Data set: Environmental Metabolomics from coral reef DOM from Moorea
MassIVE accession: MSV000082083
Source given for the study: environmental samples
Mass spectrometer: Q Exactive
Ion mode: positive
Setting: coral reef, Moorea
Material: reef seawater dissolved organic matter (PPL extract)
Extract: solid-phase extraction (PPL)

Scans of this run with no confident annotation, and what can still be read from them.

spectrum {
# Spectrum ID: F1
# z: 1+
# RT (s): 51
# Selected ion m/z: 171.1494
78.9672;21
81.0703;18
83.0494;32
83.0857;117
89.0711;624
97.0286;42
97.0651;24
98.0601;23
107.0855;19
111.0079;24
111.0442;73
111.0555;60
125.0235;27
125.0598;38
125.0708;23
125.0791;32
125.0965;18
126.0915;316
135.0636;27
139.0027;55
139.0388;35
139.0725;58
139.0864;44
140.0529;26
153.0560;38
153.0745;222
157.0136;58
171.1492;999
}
C9H19N2O+; most likely C9H18N2O as [M+H]+. No structure assigned.
Peak formulas, by exact mass: m/z 171.1492 C9H19N2O+ precursor; m/z 126.0915 C7H12NO+ (loss of C2H7N); m/z 89.0711 C3H9N2O+ (loss of C6H10); m/z 83.0857 C6H11+ (loss of C3H8N2O); m/z 83.0494 C5H7O+ (loss of C4H12N2)

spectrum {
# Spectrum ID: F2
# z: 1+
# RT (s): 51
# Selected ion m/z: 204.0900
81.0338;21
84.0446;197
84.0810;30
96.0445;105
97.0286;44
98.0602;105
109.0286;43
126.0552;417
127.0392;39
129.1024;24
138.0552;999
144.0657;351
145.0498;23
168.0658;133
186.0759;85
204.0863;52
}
Low-mass fragments fit 138.0552 C7H8NO2+, 98.0602 C5H8NO+, 96.0445 C5H6NO+, 84.0446 C4H6NO+. Often a marker: 84.0446 (glutamate or glutamine fragment); isomers are possible.

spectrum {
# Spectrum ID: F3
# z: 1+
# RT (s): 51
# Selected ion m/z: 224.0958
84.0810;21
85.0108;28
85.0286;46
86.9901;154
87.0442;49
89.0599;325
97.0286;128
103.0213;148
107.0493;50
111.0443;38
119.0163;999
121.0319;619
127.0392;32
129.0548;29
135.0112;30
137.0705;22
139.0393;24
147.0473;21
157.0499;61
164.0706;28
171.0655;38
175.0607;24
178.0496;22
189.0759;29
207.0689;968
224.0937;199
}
Tentative formulas, best first: C8H18NO4S+ (87% of fragment height). If C8H18NO4S+: main product ions: 207.0689 C8H15O4S+, 121.0319 C4H9O2S+, 119.0163 C4H7O2S+, 107.0493 C7H7O+, 103.0213 C4H7OS+, 97.0286 C5H5O2+, 89.0599 C4H9O2+, 87.0442 C4H7O2+, 86.9901 C3H3OS+, 85.0286 C4H5O2+. Losses from the precursor: NH3 to 207.0689.

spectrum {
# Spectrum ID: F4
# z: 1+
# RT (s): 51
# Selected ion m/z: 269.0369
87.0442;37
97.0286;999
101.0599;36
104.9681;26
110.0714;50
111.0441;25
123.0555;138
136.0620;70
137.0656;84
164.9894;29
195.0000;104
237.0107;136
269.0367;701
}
Tentative formulas, best first: C16H10ClO2+ (55% of fragment height). Losses from the precursor: CH4O to 237.0107.

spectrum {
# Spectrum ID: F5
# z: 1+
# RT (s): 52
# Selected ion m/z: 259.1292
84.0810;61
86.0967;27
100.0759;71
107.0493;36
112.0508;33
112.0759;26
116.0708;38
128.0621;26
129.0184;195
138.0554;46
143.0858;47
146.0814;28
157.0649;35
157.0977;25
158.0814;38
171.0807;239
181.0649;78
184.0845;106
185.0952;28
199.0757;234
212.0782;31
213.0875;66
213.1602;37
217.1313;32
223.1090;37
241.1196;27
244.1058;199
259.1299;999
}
C11H19N2O5+; most likely C11H18N2O5 as [M+H]+. No structure assigned. A better scan would help confirm this.
Possible structures for C11H18N2O5 [M+H]+ (probability): aplysiapalythine C, CN=C1CC(O)(CO)CC(NCC(=O)O)=C1OC (0.26); COC1=C(NC=C(O)CO)CC(O)(CO)CC1=N (in silico) (0.06); not listed (0.68)
Peak formulas, by exact mass: m/z 259.1299 C11H19N2O5+ precursor; m/z 244.1058 C10H16N2O5+•; m/z 213.0875 C9H13N2O4+ (loss of C2H6O); m/z 184.0845 C8H12N2O3+•; m/z 158.0814 C7H12NO3+ (loss of C4H7NO2); m/z 157.0977 C7H13N2O2+ (loss of C4H6O3); m/z 146.0814 C6H12NO3+ (loss of C5H7NO2); m/z 138.0554 C7H8NO2+ (loss of C4H11NO3); m/z 129.0184 C5H5O4+ (loss of C6H14N2O); m/z 128.0621 C10H8+•; m/z 116.0708 C5H10NO2+ (loss of C6H9NO3); m/z 112.0759 C6H10NO+ (loss of C5H9NO4); m/z 107.0493 C7H7O+ (loss of C4H12N2O4); m/z 100.0759 C5H10NO+ (loss of C6H9NO4); m/z 86.0967 C5H12N+ (loss of C6H7NO5); m/z 84.0810 C5H10N+ (loss of C6H9NO5)

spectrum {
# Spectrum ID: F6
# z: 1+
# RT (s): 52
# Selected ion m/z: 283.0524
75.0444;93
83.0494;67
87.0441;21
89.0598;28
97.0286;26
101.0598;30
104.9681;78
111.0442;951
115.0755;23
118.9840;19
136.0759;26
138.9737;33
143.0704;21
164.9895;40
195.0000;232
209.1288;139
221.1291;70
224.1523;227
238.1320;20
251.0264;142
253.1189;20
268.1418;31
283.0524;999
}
Tentative formulas, best first: C17H12ClO2+ (57% of fragment height). Losses from the precursor: CH4O to 251.0264. Low-mass fragments fit 83.0494 C5H7O+, 75.0444 C3H7O2+.

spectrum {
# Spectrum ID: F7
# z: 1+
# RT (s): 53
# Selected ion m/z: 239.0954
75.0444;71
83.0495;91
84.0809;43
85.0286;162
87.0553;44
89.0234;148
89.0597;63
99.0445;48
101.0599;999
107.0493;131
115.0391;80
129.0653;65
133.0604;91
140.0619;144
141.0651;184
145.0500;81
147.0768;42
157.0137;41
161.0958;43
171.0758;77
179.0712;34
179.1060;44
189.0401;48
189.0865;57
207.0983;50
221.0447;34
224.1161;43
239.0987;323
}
Low-mass fragments fit 107.0493 C7H7O+, 101.0599 C5H9O2+, 89.0597 C4H9O2+, 89.0234 C3H5O3+, 83.0495 C5H7O+, 75.0444 C3H7O2+.

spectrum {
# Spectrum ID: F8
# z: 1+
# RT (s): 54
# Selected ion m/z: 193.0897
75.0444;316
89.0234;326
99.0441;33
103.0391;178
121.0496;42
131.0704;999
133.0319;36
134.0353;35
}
C8H17O3S+; most likely C8H17O3S as [M]+. No structure assigned.
Possible structures for C8H17O3S [M]+ (probability): COC(=O)C(O)CCC[S+](C)C (in silico) (0.12); COC(=O)C(CC[S+](C)C)OC (in silico) (0.03); not listed (0.85)
Peak formulas, by exact mass: m/z 131.0704 C6H11O3+ (loss of C2H6S); m/z 103.0391 C4H7O3+ (loss of C4H10S); m/z 89.0234 C3H5O3+ (loss of C5H12S); m/z 75.0444 C3H7O2+ (loss of C5H10OS)

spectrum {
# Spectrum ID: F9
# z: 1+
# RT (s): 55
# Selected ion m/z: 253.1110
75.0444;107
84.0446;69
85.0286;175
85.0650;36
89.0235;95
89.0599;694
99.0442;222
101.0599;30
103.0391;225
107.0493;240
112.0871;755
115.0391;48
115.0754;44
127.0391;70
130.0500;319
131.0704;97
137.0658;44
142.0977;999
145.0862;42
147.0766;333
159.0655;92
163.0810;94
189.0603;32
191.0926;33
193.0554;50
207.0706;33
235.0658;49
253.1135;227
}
Low-mass fragments fit 142.0977 C6H12N3O+, 131.0704 C6H11O3+, 112.0871 C5H10N3+, 107.0493 C7H7O+, 103.0391 C4H7O3+, 89.0599 C4H9O2+, 89.0235 C3H5O3+, 84.0446 C4H6NO+, 75.0444 C3H7O2+. Often a marker: 89.0599 (polyethylene glycol unit); isomers are possible.

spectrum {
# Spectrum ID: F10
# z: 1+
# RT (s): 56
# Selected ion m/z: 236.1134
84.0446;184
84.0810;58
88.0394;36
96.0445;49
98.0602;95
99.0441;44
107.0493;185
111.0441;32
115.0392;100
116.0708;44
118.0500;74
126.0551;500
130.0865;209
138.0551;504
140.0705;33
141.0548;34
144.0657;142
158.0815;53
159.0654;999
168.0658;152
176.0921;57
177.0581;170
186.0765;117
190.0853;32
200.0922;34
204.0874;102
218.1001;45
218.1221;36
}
C9H18NO6+; most likely C9H17NO6 as [M+H]+. No structure assigned.
Peak formulas, by exact mass: m/z 204.0874 C8H14NO5+ (loss of CH4O); m/z 186.0765 C8H12NO4+ (loss of CH6O2); m/z 176.0921 C7H14NO4+ (loss of C2H4O2); m/z 168.0658 C8H10NO3+ (loss of CH8O3); m/z 159.0654 C7H11O4+ (loss of C2H7NO2); m/z 158.0815 C7H12NO3+ (loss of C2H6O3); m/z 144.0657 C6H10NO3+ (loss of C3H8O3); m/z 138.0551 C7H8NO2+ (loss of C2H10O4); m/z 130.0865 C6H12NO2+ (loss of C3H6O4); m/z 126.0551 C6H8NO2+ (loss of C3H10O4); m/z 118.0500 C4H8NO3+ (loss of C5H10O3); m/z 116.0708 C5H10NO2+ (loss of C4H8O4); m/z 115.0392 C5H7O3+ (loss of C4H11NO3); m/z 107.0493 C7H7O+ (loss of C2H11NO5); m/z 99.0441 C5H7O2+ (loss of C4H11NO4); m/z 98.0602 C5H8NO+ (loss of C4H10O5); m/z 96.0445 C5H6NO+ (loss of C4H12O5); m/z 84.0810 C5H10N+ (loss of C4H8O6); m/z 84.0446 C4H6NO+ (loss of C5H12O5)

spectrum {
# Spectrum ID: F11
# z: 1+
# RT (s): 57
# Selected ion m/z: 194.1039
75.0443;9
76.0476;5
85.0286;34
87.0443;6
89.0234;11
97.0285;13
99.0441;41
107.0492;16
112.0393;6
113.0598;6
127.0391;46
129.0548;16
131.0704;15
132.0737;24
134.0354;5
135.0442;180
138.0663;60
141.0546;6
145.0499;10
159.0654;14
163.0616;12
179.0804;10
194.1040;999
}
Composition C8H12N5O+; not identified further. A better scan would help confirm this.

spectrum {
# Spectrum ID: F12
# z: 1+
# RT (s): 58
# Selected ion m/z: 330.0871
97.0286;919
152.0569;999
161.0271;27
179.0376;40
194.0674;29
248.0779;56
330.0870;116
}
Low-mass fragments fit 97.0286 C5H5O2+.

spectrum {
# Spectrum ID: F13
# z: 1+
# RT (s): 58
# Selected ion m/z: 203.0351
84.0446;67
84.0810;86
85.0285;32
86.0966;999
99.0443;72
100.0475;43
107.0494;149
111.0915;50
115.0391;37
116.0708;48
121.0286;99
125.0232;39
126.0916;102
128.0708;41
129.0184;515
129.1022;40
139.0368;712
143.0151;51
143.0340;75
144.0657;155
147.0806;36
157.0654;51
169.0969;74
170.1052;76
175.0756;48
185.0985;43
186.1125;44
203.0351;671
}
Low-mass fragments fit 84.0446 C4H6NO+.

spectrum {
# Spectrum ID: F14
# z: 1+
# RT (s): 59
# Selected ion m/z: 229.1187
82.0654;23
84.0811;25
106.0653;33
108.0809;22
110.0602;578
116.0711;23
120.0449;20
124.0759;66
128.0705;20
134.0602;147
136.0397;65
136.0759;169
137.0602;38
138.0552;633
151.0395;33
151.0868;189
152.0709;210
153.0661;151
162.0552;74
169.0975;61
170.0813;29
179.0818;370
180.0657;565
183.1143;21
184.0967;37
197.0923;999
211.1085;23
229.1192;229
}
C10H17N2O4+; most likely C10H16N2O4 as [M+H]+. No structure assigned.
Peak formulas, by exact mass: m/z 229.1192 C10H17N2O4+ precursor; m/z 197.0923 C9H13N2O3+ (loss of CH4O); m/z 180.0657 C9H10NO3+ (loss of CH7NO); m/z 179.0818 C9H11N2O2+ (loss of CH6O2); m/z 169.0975 C8H13N2O2+ (loss of C2H4O2); m/z 162.0552 C9H8NO2+ (loss of CH9NO2); m/z 153.0661 C7H9N2O2+ (loss of C3H8O2); m/z 152.0709 C8H10NO2+ (loss of C2H7NO2); m/z 151.0868 C8H11N2O+ (loss of C2H6O3); m/z 138.0552 C7H8NO2+ (loss of C3H9NO2); m/z 136.0759 C8H10NO+ (loss of C2H7NO3); m/z 136.0397 C7H6NO2+ (loss of C3H11NO2); m/z 134.0602 C8H8NO+ (loss of C2H9NO3); m/z 124.0759 C7H10NO+ (loss of C3H7NO3); m/z 110.0602 C6H8NO+ (loss of C4H9NO3)

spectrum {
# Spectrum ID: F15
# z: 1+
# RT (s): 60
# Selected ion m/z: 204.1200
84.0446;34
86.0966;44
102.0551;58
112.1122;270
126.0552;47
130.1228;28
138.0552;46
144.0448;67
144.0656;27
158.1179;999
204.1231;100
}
No confident match or formula.

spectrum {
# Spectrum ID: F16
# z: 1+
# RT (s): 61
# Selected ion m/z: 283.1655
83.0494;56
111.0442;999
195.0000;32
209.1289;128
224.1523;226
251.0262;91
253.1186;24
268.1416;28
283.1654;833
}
Tentative composition C14H23N2O4+.
Peak formulas, by exact mass: m/z 283.1654 C14H23N2O4+ precursor; m/z 224.1523 C12H20N2O2+•; m/z 209.1289 C11H17N2O2+ (loss of C3H6O2); m/z 111.0442 C6H7O2+ (loss of C8H16N2O2); m/z 83.0494 C5H7O+

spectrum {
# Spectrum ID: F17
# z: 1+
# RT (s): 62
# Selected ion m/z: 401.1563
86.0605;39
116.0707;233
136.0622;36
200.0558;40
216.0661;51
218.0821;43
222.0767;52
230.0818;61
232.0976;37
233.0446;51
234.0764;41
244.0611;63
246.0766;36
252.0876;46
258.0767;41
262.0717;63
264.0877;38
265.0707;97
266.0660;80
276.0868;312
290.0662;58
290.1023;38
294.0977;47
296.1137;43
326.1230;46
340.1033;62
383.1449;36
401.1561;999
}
Tentative formulas, best first: C17H25N2O9+ (81% of fragment height). Losses from the precursor: H2O to 383.1449. Low-mass fragments fit 136.0622 C5H6N5+, 116.0707 C5H10NO2+, 86.0605 C4H8NO+.

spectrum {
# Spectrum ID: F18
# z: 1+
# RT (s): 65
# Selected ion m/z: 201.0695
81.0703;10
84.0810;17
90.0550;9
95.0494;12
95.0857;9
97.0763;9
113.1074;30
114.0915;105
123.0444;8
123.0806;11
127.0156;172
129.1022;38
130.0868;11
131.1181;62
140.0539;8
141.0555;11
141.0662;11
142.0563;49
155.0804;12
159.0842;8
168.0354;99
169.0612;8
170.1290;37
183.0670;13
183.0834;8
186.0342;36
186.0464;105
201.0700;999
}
C8H13N2O2S+; most likely C8H12N2O2S as [M+H]+. No structure assigned. A better scan would help confirm this.
Peak formulas, by exact mass: m/z 201.0700 C8H13N2O2S+ precursor; m/z 186.0464 C7H10N2O2S+•; m/z 168.0354 C7H8N2OS+•; m/z 141.0662 C6H9N2O2+ (loss of C2H4S); m/z 140.0539 C7H10NS+ (loss of CH3NO2); m/z 130.0868 C6H12NO2+ (loss of C2HNS); m/z 129.1022 C6H13N2O+ (loss of C2OS); m/z 123.0806 C8H11O+ (loss of H2N2OS); m/z 123.0444 C7H7O2+ (loss of CH6N2S); m/z 114.0915 C6H12NO+ (loss of C2HNOS); m/z 113.1074 C6H13N2+ (loss of C2O2S); m/z 97.0763 C5H9N2+ (loss of C3H4O2S); m/z 95.0857 C7H11+ (loss of CH2N2O2S); m/z 95.0494 C6H7O+ (loss of C2H6N2OS); m/z 90.0550 C3H8NO2+ (loss of C5H5NS); m/z 84.0810 C5H10N+ (loss of C3H3NO2S); m/z 81.0703 C6H9+ (loss of C2H4N2O2S)

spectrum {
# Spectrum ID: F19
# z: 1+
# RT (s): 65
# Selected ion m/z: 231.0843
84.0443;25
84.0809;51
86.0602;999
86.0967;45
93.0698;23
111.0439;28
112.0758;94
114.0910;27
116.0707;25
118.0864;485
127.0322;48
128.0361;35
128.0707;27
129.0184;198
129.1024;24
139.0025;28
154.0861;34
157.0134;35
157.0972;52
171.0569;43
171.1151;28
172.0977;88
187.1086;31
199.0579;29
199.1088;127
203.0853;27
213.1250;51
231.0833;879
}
Composition C8H16NaO6+; not identified further. A better scan would help confirm this.
